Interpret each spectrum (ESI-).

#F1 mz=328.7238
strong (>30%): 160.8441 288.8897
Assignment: Likely inorganic or metal-containing ion. This scan alone may not settle the call. Retention 4.9 min.

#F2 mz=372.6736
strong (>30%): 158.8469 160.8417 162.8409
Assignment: Likely inorganic or metal-containing ion. This scan alone may not settle the call. Retention 4.9 min.

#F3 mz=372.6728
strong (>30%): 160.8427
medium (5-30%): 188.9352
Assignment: Likely inorganic or metal-containing ion. Retention 4.9 min.

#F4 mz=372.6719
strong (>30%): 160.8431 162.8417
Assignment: Likely inorganic or metal-containing ion. This scan alone may not settle the call. Retention 5.0 min.

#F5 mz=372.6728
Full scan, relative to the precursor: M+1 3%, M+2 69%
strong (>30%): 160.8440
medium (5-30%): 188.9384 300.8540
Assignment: Likely inorganic or metal-containing ion. Retention 5.0 min.

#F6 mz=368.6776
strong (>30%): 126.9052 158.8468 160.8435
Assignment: Likely inorganic or metal-containing ion. This scan alone may not settle the call. Retention 5.1 min.

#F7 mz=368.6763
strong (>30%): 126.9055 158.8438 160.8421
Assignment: Likely inorganic or metal-containing ion. This scan alone may not settle the call. Retention 5.1 min.

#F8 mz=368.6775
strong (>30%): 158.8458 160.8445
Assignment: Likely inorganic or metal-containing ion. This scan alone may not settle the call. Retention 5.1 min.

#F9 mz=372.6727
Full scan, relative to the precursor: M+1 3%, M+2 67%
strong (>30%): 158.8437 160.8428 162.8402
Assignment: Likely inorganic or metal-containing ion. This scan alone may not settle the call. Retention 5.2 min.

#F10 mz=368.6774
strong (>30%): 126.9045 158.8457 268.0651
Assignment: Likely inorganic or metal-containing ion. This scan alone may not settle the call. Retention 5.2 min.

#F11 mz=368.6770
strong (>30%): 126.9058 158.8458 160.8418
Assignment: Likely inorganic or metal-containing ion. This scan alone may not settle the call. Retention 5.2 min.

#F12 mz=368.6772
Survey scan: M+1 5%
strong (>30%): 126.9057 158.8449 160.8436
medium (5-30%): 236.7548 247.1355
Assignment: Likely inorganic or metal-containing ion. This scan alone may not settle the call. Retention 5.2 min.

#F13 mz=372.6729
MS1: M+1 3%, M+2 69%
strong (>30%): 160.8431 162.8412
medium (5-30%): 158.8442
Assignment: Likely inorganic or metal-containing ion. This scan alone may not settle the call. Retention 5.2 min.

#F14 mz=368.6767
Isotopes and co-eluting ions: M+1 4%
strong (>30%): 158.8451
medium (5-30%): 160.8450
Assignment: Likely inorganic or metal-containing ion. This scan alone may not settle the call. Retention 5.3 min.

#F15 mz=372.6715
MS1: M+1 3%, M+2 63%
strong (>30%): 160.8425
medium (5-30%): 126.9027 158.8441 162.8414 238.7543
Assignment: Likely inorganic or metal-containing ion. This scan alone may not settle the call. Retention 5.3 min.

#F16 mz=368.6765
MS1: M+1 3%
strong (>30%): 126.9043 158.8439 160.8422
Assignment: Likely inorganic or metal-containing ion. This scan alone may not settle the call. Retention 5.3 min.

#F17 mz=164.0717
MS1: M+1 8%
strong (>30%): 121.0529 [C7H7NO-•] 149.0485 [C8H7NO2-•] 164.0719 [precursor]
medium (5-30%): 100.2789
Assignment: Likely formula C9H11NO2 ([M-H]-, ion C9H10NO2-). Retention 5.5 min.

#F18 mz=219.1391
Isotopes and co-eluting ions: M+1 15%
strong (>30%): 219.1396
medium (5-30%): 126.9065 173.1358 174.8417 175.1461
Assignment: Ion formula C14H19O2-; adduct and structure open. Retention 5.8 min.

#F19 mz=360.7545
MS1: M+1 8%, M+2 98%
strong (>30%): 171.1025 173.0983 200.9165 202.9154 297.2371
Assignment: Likely inorganic or metal-containing ion. This scan alone may not settle the call. Retention 6.0 min.

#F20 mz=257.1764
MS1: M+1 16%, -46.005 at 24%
strong (>30%): 149.0940 225.1494 [C13H21O3- loss of CH4O] 226.1570
Assignment: Ion formula C14H25O4-; adduct and structure open. Retention 6.1 min.

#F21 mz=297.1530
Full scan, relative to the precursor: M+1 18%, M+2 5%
strong (>30%): 297.1532 [precursor]
medium (5-30%): 183.0124 [C8H7O3S-]
weak (<5%): 138.0348
Assignment: Likely formula C16H26O3S ([M-H]-, ion C16H25O3S-). Class: Benzene and substituted derivatives. This scan alone may not settle the call. Retention 6.6 min.
Structure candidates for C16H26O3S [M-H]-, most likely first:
  0.17 4-decan-3-ylbenzenesulfonic acid, CCCCCCCC(CC)c1ccc(S(=O)(=O)O)cc1
  0.06 4-decan-2-ylbenzenesulfonic acid, CCCCCCCCC(C)c1ccc(S(=O)(=O)O)cc1
  0.04 4-decylbenzenesulfonic acid, CCCCCCCCCCc1ccc(S(=O)(=O)O)cc1
  0.04 4-decan-5-ylbenzenesulfonic acid, CCCCCC(CCCC)c1ccc(S(=O)(=O)O)cc1
  0.03 C10-LAS, CCCCCCC(CCC)c1ccc(S(=O)(=O)O)cc1
  0.66 none of these

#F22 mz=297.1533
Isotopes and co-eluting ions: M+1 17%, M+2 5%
strong (>30%): 297.1519 [precursor]
medium (5-30%): 183.0128 [C8H7O3S-] 184.0181
Assignment: [M-H]- of C16H26O3S; a weak lead is 4-decan-3-ylbenzenesulfonic acid, CCCCCCCC(CC)c1ccc(S(=O)(=O)O)cc1 or something close to it. Class: Benzene and substituted derivatives. Retention 6.7 min.
Structure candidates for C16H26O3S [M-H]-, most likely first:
  0.18 4-decan-2-ylbenzenesulfonic acid, CCCCCCCCC(C)c1ccc(S(=O)(=O)O)cc1
  0.07 4-decan-3-ylbenzenesulfonic acid, CCCCCCCC(CC)c1ccc(S(=O)(=O)O)cc1
  0.05 C10-LAS, CCCCCCC(CCC)c1ccc(S(=O)(=O)O)cc1
  0.03 4-decan-5-ylbenzenesulfonic acid, CCCCCC(CCCC)c1ccc(S(=O)(=O)O)cc1
  0.67 none of these

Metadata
Organism or sample type: Asparagopsis taxiformis
Acquired on: Bruker timsTOF
Study design: Seasonal survey of the red alga Asparagopsis taxiformis at Mediterranean sites, linking metabolite profiles to season and seawater temperature. Extracts of gametophytes were separated into crude and vacuum liquid chromatography fractions and profiled by LC-MS/MS.
This injection: material: gametophyte thalli; time: Fall; sampling year: 2021; chromatography: Reversed phase; Phenomenex Kinetex C18 (50 x 2.1mm,1.7um); month: 10
Project: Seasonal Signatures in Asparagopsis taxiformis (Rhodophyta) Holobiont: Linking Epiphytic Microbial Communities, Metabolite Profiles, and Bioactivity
